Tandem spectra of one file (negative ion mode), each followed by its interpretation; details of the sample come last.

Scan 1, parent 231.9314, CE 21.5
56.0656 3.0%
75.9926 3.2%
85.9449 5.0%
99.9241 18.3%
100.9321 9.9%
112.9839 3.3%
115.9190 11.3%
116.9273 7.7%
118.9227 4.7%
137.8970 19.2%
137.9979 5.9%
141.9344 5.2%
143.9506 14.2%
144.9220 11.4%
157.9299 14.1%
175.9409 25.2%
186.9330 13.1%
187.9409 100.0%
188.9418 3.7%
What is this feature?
Likely inorganic or metal-containing ion. (p = 0.80). RT 29.9 min.

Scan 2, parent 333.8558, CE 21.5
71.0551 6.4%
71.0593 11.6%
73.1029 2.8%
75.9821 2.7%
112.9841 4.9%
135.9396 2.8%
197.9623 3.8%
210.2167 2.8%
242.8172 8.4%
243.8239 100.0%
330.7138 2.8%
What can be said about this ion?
Likely inorganic or metal-containing ion. (p = 0.80). RT 29.9 min.

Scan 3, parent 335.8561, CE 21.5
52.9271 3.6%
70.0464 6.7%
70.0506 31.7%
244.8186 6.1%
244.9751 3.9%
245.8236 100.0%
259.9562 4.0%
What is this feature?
Likely inorganic or metal-containing ion. (p = 0.80). RT 29.9 min.

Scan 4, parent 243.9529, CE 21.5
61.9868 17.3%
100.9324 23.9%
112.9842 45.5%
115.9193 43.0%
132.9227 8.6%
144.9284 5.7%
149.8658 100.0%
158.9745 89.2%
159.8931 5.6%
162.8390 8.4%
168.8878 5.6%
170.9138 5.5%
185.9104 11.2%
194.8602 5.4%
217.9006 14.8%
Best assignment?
Likely inorganic or metal-containing ion. (p = 0.80) The spectrum may be mixed. RT 29.9 min.

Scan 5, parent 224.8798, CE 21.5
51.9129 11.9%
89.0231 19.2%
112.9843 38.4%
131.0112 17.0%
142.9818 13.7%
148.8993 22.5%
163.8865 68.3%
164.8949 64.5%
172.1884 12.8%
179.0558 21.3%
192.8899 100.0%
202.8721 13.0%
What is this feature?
Likely inorganic or metal-containing ion. (p = 0.80) The spectrum may be mixed. RT 29.9 min.

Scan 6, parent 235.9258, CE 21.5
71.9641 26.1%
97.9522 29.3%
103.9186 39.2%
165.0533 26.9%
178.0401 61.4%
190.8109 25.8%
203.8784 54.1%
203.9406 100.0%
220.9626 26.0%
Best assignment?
Likely inorganic or metal-containing ion. (p = 0.65). RT 29.9 min.

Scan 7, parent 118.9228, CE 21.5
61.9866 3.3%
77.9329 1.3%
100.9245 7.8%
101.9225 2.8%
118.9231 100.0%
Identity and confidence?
Likely inorganic or metal-containing ion. (p = 0.65) The spectrum may be mixed. RT 29.9 min.

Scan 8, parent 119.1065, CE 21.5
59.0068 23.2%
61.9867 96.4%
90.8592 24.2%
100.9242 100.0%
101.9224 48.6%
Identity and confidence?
Likely inorganic or metal-containing ion. This scan alone may not settle the call. (p = 0.78) The spectrum may be mixed. RT 29.9 min.

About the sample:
Sample origin: Solanum lycopersicum
Mass spectrometer: Thermo Q Exactive Plus Orbitrap
Preparation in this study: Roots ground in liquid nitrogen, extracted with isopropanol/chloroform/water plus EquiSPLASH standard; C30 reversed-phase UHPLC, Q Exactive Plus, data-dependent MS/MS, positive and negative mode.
Run details: extract: isopropanol/chloroform/methanol lipid extraction; strain: Moneymaker; treatment: hypoxia (48 h waterlogging); material: roots; method: C30 reversed phase, negative mode
Data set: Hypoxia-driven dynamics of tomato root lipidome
